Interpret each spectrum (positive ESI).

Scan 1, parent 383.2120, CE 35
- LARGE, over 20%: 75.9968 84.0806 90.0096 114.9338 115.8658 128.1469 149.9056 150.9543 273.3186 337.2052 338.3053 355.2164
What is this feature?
Precursor loses CO to 355.2164, CH2O2 to 337.2052. Fragments with one fitting formula: 84.0806 C5H10N+. No confident formula. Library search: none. Elutes at 2.6 min.

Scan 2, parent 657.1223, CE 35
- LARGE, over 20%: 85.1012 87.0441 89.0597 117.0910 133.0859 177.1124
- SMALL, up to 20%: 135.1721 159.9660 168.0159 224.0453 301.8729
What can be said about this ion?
Fragments with one fitting formula: 117.0910 C6H13O2+, 89.0597 C4H9O2+, 87.0441 C4H7O2+, 85.1012 C6H13+. No confident formula. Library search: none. The spectrum may be mixed. Elutes at 2.3 min.

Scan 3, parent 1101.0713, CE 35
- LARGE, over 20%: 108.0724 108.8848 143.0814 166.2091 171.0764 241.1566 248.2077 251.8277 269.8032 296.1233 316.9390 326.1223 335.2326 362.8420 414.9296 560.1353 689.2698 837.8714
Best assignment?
Fragments with one fitting formula: 171.0764 C7H11N2O3+, 143.0814 C6H11N2O2+. No confident formula. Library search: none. Elutes at 1.5 min.

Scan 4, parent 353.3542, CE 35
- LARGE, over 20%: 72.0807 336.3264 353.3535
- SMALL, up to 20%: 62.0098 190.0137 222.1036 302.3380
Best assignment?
Tentatively the lipid FA 18:1 amide of putrescine (C22H44N2O, [M+H]+). A better scan would help confirm this. Elutes at 2.6 min.
Peak formulas, by exact mass: 72.0807: C4H10N+; 336.3264: C22H42NO+ loss of NH3; 353.3535: precursor

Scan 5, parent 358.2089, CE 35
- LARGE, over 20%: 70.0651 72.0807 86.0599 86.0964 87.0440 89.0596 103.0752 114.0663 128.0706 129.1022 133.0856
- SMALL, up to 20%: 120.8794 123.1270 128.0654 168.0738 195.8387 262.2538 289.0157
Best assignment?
Tentative composition C15H28N5O5+. This spectrum alone may not be enough to confirm it. The spectrum may be mixed. Elutes at 1.7 min.
Peak formulas, by exact mass: 70.0651: C4H8N+; 72.0807: C4H10N+; 86.0599: C4H8NO+; 86.0964: C5H12N+; 87.0440: C4H7O2+; 89.0596: C4H9O2+; 103.0752: C5H11O2+; 114.0663: C4H8N3O+; 128.0706: C6H10NO2+; 129.1022: C6H13N2O+

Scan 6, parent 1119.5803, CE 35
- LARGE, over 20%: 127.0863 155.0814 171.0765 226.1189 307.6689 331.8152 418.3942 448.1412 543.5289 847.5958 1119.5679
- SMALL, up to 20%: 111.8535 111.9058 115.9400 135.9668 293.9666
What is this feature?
Fragments with one fitting formula: 171.0765 C7H11N2O3+, 155.0814 C7H11N2O2+, 127.0863 C6H11N2O+. No confident formula. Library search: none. Elutes at 1.5 min.

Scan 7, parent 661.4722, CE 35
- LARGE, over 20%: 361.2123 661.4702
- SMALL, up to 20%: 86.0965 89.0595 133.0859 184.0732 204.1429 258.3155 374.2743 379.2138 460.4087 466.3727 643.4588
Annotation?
Fragments with one fitting formula: 89.0595 C4H9O2+. No confident formula. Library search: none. Elutes at 2.5 min.

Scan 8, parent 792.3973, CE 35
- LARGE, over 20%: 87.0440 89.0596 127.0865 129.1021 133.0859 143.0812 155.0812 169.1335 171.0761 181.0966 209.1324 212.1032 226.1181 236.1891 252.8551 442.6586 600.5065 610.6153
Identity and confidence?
Fragments with one fitting formula: 171.0761 C7H11N2O3+, 169.1335 C9H17N2O+, 155.0812 C7H11N2O2+, 143.0812 C6H11N2O2+, 129.1021 C6H13N2O+, 127.0865 C6H11N2O+, 89.0596 C4H9O2+, 87.0440 C4H7O2+. No confident formula. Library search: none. Elutes at 1.6 min.

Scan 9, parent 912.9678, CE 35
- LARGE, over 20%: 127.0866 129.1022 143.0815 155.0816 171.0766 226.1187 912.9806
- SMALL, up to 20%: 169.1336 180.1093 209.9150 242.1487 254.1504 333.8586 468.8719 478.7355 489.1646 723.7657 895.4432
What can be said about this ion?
Fragments with one fitting formula: 171.0766 C7H11N2O3+, 169.1336 C9H17N2O+, 155.0816 C7H11N2O2+, 143.0815 C6H11N2O2+, 129.1022 C6H13N2O+, 127.0866 C6H11N2O+. No confident formula. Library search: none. Elutes at 1.5 min.

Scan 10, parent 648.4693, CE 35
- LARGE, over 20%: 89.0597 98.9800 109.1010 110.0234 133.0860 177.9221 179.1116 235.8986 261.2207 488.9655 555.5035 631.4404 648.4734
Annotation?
Precursor loses NH3 to 631.4404. Ranked ion formulas (unconfirmed): C34H66NO10+ (score 0.71, explains 56%). Top candidate: [M+NH4]+ of C34H62O10. If C34H66NO10+: main product ions: 631.4404 C34H63O10+, 261.2207 C18H29O+, 109.1010 C8H13+. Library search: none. Elutes at 2.3 min.

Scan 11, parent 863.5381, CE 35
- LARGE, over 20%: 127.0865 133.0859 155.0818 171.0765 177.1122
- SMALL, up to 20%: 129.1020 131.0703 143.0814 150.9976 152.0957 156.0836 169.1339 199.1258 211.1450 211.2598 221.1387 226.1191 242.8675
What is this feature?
Fragments with one fitting formula: 171.0765 C7H11N2O3+, 169.1339 C9H17N2O+, 155.0818 C7H11N2O2+, 143.0814 C6H11N2O2+, 131.0703 C6H11O3+, 129.1020 C6H13N2O+, 127.0865 C6H11N2O+. No confident formula. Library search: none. Elutes at 1.5 min.

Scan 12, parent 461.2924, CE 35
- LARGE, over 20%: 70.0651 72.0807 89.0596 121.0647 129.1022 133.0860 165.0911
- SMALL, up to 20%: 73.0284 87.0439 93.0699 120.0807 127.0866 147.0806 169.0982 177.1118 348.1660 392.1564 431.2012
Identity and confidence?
Fragments with one fitting formula: 129.1022 C6H13N2O+, 127.0866 C6H11N2O+, 121.0647 C8H9O+, 120.0807 C8H10N+, 93.0699 C7H9+, 89.0596 C4H9O2+, 87.0439 C4H7O2+, 73.0284 C3H5O2+, 72.0807 C4H10N+, 70.0651 C4H8N+. No confident formula. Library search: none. Elutes at 1.7 min.

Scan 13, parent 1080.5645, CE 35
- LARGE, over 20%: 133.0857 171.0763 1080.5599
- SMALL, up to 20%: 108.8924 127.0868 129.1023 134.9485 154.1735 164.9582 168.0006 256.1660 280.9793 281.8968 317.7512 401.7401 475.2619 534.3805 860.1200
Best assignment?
Fragments with one fitting formula: 171.0763 C7H11N2O3+, 129.1023 C6H13N2O+, 127.0868 C6H11N2O+. No confident formula. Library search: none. Elutes at 1.5 min.

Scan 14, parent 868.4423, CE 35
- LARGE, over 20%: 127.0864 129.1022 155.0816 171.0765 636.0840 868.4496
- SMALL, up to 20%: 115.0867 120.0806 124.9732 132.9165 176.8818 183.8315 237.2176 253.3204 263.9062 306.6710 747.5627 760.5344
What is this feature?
Fragments with one fitting formula: 171.0765 C7H11N2O3+, 155.0816 C7H11N2O2+, 129.1022 C6H13N2O+, 127.0864 C6H11N2O+, 120.0806 C8H10N+, 115.0867 C5H11N2O+. No confident formula. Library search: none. Elutes at 1.6 min.

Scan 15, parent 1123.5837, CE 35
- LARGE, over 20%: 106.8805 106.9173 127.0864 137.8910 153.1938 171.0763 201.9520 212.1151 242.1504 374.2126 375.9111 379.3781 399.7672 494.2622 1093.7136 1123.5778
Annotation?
Fragments with one fitting formula: 171.0763 C7H11N2O3+, 127.0864 C6H11N2O+. No confident formula. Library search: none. Elutes at 1.5 min.

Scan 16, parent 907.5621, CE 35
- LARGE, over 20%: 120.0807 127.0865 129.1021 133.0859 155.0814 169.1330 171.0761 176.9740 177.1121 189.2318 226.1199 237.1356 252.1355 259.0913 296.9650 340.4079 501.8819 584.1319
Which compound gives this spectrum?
Fragments with one fitting formula: 171.0761 C7H11N2O3+, 155.0814 C7H11N2O2+, 129.1021 C6H13N2O+, 127.0865 C6H11N2O+, 120.0807 C8H10N+. No confident formula. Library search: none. Elutes at 1.5 min.

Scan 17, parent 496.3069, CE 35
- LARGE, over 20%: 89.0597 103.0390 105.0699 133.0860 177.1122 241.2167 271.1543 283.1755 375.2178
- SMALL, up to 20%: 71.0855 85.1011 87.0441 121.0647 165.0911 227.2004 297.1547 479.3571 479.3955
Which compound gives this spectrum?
Fragments with one fitting formula: 165.0911 C10H13O2+, 121.0647 C8H9O+, 105.0699 C8H9+, 103.0390 C4H7O3+, 89.0597 C4H9O2+, 87.0441 C4H7O2+, 85.1011 C6H13+, 71.0855 C5H11+. No confident formula. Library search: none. The spectrum may be mixed. Elutes at 2.1 min.

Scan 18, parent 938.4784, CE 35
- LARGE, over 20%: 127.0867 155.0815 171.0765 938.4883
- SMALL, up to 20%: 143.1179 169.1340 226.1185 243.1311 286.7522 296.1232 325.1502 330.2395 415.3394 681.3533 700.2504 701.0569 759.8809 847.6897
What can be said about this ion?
Fragments with one fitting formula: 171.0765 C7H11N2O3+, 169.1340 C9H17N2O+, 155.0815 C7H11N2O2+, 143.1179 C7H15N2O+, 127.0867 C6H11N2O+. No confident formula. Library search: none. Elutes at 1.5 min.

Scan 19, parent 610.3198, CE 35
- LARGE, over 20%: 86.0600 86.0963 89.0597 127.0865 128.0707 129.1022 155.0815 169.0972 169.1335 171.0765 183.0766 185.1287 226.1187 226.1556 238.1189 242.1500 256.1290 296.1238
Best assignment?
Tentative composition C24H50NO16+. What was isolated is the M+2 isotope of that ion. Elutes at 1.6 min.

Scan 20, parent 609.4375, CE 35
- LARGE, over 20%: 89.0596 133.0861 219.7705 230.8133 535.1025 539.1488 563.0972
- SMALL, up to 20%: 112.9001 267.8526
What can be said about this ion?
Fragments with one fitting formula: 89.0596 C4H9O2+. No confident formula. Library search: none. Elutes at 2.3 min.

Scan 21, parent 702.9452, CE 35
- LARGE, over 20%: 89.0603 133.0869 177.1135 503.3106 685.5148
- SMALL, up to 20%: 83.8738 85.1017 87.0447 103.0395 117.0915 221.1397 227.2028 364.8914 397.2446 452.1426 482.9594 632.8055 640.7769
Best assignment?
Fragments with one fitting formula: 117.0915 C6H13O2+, 103.0395 C4H7O3+, 89.0603 C4H9O2+, 87.0447 C4H7O2+, 85.1017 C6H13+. No confident formula. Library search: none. Elutes at 1.4 min.

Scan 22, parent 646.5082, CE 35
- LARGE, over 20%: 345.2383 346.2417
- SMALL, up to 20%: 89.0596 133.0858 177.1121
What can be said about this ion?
Fragments with one fitting formula: 89.0596 C4H9O2+. No confident formula. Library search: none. The spectrum may be mixed. Elutes at 2.4 min.

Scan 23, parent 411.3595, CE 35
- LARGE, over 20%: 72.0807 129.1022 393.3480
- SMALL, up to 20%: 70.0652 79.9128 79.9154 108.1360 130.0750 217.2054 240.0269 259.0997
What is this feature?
Precursor loses H2O to 393.3480. Ranked ion formulas (unconfirmed): C24H47N2O3+ (score 0.79, explains 55%). Top candidate: [M+H]+ of C24H46N2O3. If C24H47N2O3+: fragments: 393.3480 C24H45N2O2+, 129.1022 C6H13N2O+, 72.0807 C4H10N+, 70.0652 C4H8N+. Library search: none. Elutes at 2.3 min.

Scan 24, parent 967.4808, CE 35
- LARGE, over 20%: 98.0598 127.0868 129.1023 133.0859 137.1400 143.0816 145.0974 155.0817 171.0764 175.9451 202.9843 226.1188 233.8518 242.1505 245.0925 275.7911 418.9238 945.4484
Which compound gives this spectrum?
Fragments with one fitting formula: 171.0764 C7H11N2O3+, 155.0817 C7H11N2O2+, 145.0974 C6H13N2O2+, 143.0816 C6H11N2O2+, 129.1023 C6H13N2O+, 127.0868 C6H11N2O+, 98.0598 C5H8NO+. No confident formula. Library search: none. Elutes at 1.5 min.

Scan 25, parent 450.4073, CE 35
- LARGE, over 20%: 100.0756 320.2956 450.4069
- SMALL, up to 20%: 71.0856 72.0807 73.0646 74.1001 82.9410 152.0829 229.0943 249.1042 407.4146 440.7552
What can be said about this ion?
Fragments with one fitting formula: 100.0756 C5H10NO+, 73.0646 C4H9O+, 72.0807 C4H10N+, 71.0856 C5H11+. No confident formula. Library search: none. Elutes at 2.3 min.

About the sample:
Organism or sample type: Homo sapiens
Acquired on: Obitrap ID-X Tribrid
This injection: material: tibial bone; method: reversed-phase C18, positive ESI, lipidomics; decomposition stage: Fresh; clinical group: deceased body donor; time: 2-10 days (fresh, pre-placement)
Data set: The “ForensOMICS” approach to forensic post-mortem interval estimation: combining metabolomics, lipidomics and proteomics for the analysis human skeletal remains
